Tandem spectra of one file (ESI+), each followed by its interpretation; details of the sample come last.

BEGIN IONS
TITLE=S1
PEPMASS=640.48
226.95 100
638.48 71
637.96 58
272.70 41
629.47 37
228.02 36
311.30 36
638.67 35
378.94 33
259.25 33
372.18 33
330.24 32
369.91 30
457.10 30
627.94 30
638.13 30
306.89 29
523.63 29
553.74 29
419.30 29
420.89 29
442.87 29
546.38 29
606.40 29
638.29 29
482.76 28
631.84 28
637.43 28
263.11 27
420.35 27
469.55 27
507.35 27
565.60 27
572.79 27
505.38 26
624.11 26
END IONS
Tentative composition C36H66NO8+. Retention 10.7 min.

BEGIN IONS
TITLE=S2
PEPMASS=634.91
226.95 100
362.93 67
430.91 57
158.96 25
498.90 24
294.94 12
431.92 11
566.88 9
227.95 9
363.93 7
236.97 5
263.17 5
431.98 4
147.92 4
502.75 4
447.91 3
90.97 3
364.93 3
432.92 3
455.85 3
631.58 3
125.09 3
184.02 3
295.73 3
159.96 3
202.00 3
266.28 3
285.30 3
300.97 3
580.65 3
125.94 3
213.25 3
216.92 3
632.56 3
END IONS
Reads as inorganic or metal-containing ion. (p = 0.80). Retention 12.5 min.

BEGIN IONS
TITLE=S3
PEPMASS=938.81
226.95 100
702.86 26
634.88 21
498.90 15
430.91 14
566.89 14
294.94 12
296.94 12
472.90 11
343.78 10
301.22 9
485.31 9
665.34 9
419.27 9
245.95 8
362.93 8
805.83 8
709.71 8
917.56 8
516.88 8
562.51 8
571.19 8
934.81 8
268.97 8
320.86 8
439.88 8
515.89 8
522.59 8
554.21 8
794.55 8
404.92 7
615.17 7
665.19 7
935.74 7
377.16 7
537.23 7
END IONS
Tentative composition C60H108NO6+. A better scan would help confirm this. Retention 11.5 min.

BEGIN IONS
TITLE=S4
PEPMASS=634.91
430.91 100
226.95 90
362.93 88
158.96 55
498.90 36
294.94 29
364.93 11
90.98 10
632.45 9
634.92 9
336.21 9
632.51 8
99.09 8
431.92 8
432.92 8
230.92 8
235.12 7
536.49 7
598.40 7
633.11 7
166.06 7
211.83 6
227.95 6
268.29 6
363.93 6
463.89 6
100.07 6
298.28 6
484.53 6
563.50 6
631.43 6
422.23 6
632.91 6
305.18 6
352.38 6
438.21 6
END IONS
Reads as inorganic or metal-containing ion. (p = 0.80). Retention 11.4 min.

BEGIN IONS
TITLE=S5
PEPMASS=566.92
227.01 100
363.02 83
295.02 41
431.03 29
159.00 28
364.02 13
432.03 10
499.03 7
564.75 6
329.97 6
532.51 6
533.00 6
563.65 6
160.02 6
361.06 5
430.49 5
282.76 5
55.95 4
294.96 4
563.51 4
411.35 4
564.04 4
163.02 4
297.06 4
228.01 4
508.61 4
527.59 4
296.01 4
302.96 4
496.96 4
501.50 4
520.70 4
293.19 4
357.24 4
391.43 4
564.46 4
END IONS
Reads as inorganic or metal-containing ion. A better scan would help confirm this. (p = 0.66). Retention 11.5 min.

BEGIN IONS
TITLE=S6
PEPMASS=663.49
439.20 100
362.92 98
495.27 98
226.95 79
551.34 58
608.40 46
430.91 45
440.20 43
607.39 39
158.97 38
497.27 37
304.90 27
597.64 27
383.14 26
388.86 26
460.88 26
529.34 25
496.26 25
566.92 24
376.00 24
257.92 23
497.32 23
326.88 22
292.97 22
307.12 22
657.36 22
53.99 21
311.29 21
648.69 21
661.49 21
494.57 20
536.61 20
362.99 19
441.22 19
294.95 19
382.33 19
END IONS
Tentative composition C36H68N2NaO7+. The call may need more than this one scan. Retention 11.8 min.

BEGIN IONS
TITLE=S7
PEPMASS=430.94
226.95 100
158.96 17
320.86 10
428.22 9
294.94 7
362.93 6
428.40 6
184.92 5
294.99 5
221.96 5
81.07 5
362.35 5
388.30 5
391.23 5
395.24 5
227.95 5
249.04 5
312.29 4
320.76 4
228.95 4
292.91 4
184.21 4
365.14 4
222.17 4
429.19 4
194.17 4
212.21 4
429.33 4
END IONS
Reads as inorganic or metal-containing ion. A better scan would help confirm this. (p = 0.63). Retention 10.5 min.

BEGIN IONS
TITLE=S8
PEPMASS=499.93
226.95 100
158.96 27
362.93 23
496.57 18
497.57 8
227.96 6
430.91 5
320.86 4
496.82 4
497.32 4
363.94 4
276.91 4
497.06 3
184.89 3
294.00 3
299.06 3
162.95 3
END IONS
Reads as inorganic or metal-containing ion. (p = 0.80). Retention 12.4 min.

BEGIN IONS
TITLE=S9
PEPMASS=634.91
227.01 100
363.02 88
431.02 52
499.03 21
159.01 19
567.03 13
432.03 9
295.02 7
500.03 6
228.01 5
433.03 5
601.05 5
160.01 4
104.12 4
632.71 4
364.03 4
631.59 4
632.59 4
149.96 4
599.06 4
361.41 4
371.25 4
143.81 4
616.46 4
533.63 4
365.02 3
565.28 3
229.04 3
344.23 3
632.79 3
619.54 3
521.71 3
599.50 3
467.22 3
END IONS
Reads as inorganic or metal-containing ion. A better scan would help confirm this. (p = 0.71). Retention 11.9 min.

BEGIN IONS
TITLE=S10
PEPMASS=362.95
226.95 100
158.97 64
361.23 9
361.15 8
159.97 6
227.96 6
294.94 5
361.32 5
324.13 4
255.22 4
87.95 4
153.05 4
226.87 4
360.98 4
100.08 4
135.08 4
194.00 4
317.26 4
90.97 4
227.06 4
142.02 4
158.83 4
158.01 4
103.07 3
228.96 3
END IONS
Reads as inorganic or metal-containing ion. (p = 0.80). Retention 11.1 min.

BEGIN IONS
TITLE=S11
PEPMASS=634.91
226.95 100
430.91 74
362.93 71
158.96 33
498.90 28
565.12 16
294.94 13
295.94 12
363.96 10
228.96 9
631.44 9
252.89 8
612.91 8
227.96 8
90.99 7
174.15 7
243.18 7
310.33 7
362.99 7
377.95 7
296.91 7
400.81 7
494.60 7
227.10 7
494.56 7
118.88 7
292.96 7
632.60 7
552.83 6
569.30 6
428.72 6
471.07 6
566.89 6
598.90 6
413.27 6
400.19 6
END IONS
Reads as inorganic or metal-containing ion. (p = 0.80). Retention 10.8 min.

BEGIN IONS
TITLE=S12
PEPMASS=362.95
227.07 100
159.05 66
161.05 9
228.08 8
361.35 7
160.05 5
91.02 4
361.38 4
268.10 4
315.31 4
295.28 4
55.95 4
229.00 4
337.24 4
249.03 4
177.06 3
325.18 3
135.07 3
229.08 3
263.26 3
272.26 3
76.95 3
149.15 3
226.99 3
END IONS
Reads as inorganic or metal-containing ion. A better scan would help confirm this. (p = 0.54). Retention 11.7 min.

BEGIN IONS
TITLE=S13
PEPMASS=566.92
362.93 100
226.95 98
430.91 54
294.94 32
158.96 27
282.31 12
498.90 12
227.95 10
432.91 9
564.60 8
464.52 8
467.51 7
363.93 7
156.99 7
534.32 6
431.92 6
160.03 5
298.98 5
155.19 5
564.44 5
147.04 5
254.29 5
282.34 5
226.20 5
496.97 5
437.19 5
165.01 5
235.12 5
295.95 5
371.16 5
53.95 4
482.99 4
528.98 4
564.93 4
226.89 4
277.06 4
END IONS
Reads as inorganic or metal-containing ion. (p = 0.80). Retention 12.1 min.

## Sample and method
Species: Cyanobacteria
Acquired on: maXis
Preparation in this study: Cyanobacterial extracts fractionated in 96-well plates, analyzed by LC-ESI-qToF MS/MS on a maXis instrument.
Sample: method: LC-ESI-qToF MS/MS, maXis
Study: Cyanobacteria
